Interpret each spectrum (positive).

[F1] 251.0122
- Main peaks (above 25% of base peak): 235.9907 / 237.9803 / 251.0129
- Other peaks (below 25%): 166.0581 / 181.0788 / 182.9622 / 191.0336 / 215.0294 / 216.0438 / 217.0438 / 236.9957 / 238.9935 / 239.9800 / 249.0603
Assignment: [M+H]+ of C12H8Cl2N2, probably Bauerine B, Cn1c2cnccc2c2ccc(Cl)c(Cl)c21. It comes off at 1.1 min.
Chance of each structure for C12H8Cl2N2 [M+H]+: Bauerine B, Cn1c2cnccc2c2ccc(Cl)c(Cl)c21 (0.70); not listed (0.30)
Peak assignments: 251.0129 = C12H9Cl2N2+ (precursor); 235.9907 = C11H6Cl2N2+•

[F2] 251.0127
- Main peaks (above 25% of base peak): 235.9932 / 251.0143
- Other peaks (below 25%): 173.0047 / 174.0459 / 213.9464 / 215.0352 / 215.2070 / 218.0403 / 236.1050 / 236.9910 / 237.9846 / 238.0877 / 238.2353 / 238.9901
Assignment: Ion formula probably C12H9Cl2N2+. Much of the strong signal is not assigned to this ion. It comes off at 3.3 min.

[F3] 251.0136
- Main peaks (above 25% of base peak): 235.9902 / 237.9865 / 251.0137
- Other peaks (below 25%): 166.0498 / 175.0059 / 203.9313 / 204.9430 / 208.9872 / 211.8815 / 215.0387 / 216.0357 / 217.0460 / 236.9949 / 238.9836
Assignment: [M+H]+ of C12H8Cl2N2, probably Bauerine B, Cn1c2cnccc2c2ccc(Cl)c(Cl)c21. It comes off at 4.2 min.

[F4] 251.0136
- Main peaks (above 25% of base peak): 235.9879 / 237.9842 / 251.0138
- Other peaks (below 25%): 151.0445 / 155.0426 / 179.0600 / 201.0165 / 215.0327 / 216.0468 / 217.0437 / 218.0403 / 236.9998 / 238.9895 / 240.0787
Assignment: Ion formula probably C12H9Cl2N2+. Much of the strong signal is not assigned to this ion. It comes off at 5.8 min.

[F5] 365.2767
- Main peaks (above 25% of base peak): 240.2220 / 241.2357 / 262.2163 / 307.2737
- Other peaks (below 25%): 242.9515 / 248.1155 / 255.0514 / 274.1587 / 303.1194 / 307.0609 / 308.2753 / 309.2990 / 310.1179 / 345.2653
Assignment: Ion formula probably C19H38N2NaO3+. This scan alone may not settle the call. Much of the strong signal is not assigned to this ion. It comes off at 6.0 min.

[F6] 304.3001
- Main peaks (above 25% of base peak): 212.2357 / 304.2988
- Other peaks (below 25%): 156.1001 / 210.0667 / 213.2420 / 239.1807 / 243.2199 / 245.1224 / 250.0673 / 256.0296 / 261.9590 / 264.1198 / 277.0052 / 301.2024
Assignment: Ion formula probably C21H38N+. It comes off at 7.8 min.

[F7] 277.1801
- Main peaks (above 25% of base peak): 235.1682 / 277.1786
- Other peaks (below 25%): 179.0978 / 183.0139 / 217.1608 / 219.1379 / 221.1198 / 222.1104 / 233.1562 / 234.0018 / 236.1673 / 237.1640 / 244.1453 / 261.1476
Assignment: Ion formula probably C17H25O3+. It comes off at 8.8 min.

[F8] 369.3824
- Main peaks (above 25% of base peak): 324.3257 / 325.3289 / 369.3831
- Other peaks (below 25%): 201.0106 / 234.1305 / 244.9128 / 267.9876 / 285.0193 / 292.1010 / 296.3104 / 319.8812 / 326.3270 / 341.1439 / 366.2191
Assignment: Ion formula probably C23H49N2O+. This scan alone may not settle the call. It comes off at 9.4 min.
Chance of each structure for C23H48N2O [M+H]+: Stearamidopropyl dimethylamine, CCCCCCCCCCCCCCCCCC(=O)NCCCN(C)C (0.29); N-[3-(dimethylamino)propyl]-16-methylheptadecanamide, CC(C)CCCCCCCCCCCCCCC(=O)NCCCN(C)C (0.05); not listed (0.66)
Peak assignments: 369.3831 = C23H49N2O+ (precursor); 324.3257 = C21H42NO+ (C2H7N lost)

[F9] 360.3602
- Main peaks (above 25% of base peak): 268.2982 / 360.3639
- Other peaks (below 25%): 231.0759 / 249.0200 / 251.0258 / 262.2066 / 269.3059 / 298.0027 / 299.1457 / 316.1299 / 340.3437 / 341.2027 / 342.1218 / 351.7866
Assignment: Ion formula probably C25H46N+. It comes off at 9.9 min.

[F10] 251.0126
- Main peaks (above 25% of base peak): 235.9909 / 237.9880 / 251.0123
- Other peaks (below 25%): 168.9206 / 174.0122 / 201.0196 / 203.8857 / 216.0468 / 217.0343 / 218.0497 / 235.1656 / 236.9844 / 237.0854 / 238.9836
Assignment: [M+H]+ of C12H8Cl2N2, probably Bauerine B, Cn1c2cnccc2c2ccc(Cl)c(Cl)c21. It comes off at 10.0 min.
Chance of each structure for C12H8Cl2N2 [M+H]+: Bauerine B, Cn1c2cnccc2c2ccc(Cl)c(Cl)c21 (0.70); not listed (0.30)
Peak assignments: 251.0123 = C12H9Cl2N2+ (precursor); 235.9909 = C11H6Cl2N2+•

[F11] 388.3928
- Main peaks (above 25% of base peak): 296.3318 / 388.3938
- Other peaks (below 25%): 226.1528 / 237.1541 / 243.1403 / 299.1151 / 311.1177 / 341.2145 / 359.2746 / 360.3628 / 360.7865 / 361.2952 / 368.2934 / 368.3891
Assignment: Tentatively N-Benzyldimethylstearyl ammonium, CCCCCCCCCCCCCCCCCC[N+](C)(C)Cc1ccccc1 or a related isomer (C27H50N, [M]+). It comes off at 10.9 min.

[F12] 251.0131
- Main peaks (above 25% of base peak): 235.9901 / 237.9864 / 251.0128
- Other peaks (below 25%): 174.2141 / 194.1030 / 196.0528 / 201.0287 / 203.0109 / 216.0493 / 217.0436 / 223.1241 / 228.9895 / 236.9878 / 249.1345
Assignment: Tentatively Bauerine B, Cn1c2cnccc2c2ccc(Cl)c(Cl)c21 (C12H8Cl2N2, [M+H]+). It comes off at 11.5 min.
Peak assignments: 251.0128 = C12H9Cl2N2+ (precursor); 235.9901 = C11H6Cl2N2+•

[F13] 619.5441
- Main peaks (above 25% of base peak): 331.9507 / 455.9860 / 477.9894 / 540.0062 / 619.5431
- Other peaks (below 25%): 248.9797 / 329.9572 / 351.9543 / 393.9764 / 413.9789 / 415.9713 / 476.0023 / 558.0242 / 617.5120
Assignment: Likely inorganic or metal-containing ion. It comes off at 13.2 min.

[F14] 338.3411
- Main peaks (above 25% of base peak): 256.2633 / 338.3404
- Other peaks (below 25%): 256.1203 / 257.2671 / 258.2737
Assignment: [M+H]+ of C22H43NO; probably N-cyclohexylhexadecanamide, CCCCCCCCCCCCCCCC(=O)NC1CCCCC1 or a near isomer. It comes off at 13.2 min.
Chance of each structure for C22H43NO [M+H]+: N-cyclohexylhexadecanamide, CCCCCCCCCCCCCCCC(=O)NC1CCCCC1 (0.74); not listed (0.26)
Peak assignments: 338.3404 = C22H44NO+ (precursor); 256.2633 = C16H34NO+ (C6H10 lost)

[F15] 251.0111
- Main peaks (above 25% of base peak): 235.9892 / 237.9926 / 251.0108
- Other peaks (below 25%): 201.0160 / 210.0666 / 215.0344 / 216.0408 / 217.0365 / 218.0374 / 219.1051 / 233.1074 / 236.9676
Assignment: Ion formula probably C12H9Cl2N2+. It comes off at 13.5 min.

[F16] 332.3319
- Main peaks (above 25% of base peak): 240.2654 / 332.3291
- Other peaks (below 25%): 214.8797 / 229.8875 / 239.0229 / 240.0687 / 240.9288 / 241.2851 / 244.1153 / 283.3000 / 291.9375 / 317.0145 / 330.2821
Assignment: The ion is C23H42N+. Much of the strong signal is not assigned to this ion. It comes off at 13.7 min.

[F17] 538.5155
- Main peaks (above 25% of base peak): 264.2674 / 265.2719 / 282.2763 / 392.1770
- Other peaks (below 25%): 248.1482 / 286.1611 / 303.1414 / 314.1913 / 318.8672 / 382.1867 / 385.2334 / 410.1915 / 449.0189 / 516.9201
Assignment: Ion formula probably C34H68NO3+. This scan alone may not settle the call. Much of the strong signal is not assigned to this ion. It comes off at 13.8 min.

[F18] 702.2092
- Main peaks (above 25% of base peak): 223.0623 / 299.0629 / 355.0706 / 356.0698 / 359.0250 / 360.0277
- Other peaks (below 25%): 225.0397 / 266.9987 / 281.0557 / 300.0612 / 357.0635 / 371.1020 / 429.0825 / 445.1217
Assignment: Likely siloxane background ion. It comes off at 14.2 min.

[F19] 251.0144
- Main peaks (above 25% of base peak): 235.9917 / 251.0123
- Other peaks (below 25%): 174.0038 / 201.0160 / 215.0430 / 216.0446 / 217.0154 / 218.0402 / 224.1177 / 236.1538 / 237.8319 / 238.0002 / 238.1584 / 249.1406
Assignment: Ion formula probably C12H9Cl2N2+. It comes off at 15.8 min.

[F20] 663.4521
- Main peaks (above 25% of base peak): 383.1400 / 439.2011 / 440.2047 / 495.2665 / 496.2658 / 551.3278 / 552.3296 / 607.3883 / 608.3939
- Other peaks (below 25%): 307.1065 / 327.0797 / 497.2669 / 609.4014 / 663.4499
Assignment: [M+H]+ of C42H63O4P, probably Tris(2,4-di-tert-butylphenyl)phosphate, CC(C)(C)c1ccc(OP(=O)(Oc2ccc(C(C)(C)C)cc2C(C)(C)C)Oc2ccc(C(C)(C)C)cc2C(C)(C)C)c(C(C)(C)C)c1. It comes off at 16.2 min.

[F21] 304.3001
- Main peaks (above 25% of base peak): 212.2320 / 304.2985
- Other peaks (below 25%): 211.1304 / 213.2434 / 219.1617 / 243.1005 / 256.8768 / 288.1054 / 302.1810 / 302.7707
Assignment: Ion formula probably C21H38N+. It comes off at 16.4 min.

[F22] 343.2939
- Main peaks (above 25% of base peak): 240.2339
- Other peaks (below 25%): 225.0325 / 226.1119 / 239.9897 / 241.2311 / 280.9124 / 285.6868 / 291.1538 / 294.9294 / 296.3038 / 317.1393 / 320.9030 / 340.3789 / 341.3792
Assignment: Ion formula probably C19H39N2O3+. Much of the strong signal is not assigned to this ion. It comes off at 19.3 min.

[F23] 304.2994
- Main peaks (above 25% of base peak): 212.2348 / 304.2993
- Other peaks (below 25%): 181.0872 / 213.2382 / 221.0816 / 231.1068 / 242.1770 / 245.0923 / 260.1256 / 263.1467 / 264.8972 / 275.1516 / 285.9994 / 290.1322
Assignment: Ion formula probably C21H38N+. It comes off at 19.3 min.

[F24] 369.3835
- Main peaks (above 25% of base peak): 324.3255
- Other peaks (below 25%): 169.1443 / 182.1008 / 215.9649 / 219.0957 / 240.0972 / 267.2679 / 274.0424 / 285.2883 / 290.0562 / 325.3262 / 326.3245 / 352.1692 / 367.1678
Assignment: Tentatively Stearamidopropyl dimethylamine, CCCCCCCCCCCCCCCCCC(=O)NCCCN(C)C or a related isomer (C23H48N2O, [M+H]+). Class: Fatty Acyls. It comes off at 19.6 min.
Chance of each structure for C23H48N2O [M+H]+: Stearamidopropyl dimethylamine, CCCCCCCCCCCCCCCCCC(=O)NCCCN(C)C (0.46); not listed (0.54)
Peak assignments: 324.3255 = C21H42NO+ (C2H7N lost)

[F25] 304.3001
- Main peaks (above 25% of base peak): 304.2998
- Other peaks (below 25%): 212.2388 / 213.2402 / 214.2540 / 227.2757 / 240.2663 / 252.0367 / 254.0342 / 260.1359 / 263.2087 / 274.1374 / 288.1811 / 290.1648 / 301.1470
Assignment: Ion formula probably C21H38N+. It comes off at 20.0 min.

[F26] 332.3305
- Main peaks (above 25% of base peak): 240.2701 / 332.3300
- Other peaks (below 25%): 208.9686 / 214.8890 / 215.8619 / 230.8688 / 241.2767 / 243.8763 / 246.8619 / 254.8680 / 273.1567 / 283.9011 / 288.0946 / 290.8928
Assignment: Ion formula probably C23H42N+. It comes off at 20.0 min.

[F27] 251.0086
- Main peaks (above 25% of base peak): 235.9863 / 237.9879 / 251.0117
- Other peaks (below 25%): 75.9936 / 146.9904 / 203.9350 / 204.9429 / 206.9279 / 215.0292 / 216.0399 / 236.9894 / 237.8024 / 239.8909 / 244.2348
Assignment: Likely inorganic or metal-containing ion. It comes off at 20.3 min.

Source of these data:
Organism or sample type: Cyanobacteria
Instrument: microTOF LC
Study design: Extracts of freshwater cyanobacteria strains from a culture collection were profiled by LC-MS. Crude extracts and selected fractions (75% and 100% MeOH) after C8 chromatography were analysed. No explicit comparison is designed.
Preparation in this study: Crude extracts and 75% and 100% MeOH fractions after C8 chromatography; analysed by LC-MS on a microTOF LC instrument.
This injection: material: culture extract; method: microTOF LC; setting: freshwater
Data set: Freshwater Cyanobacteria Crudes and Fractions University of Hawaii at Manoa
MassIVE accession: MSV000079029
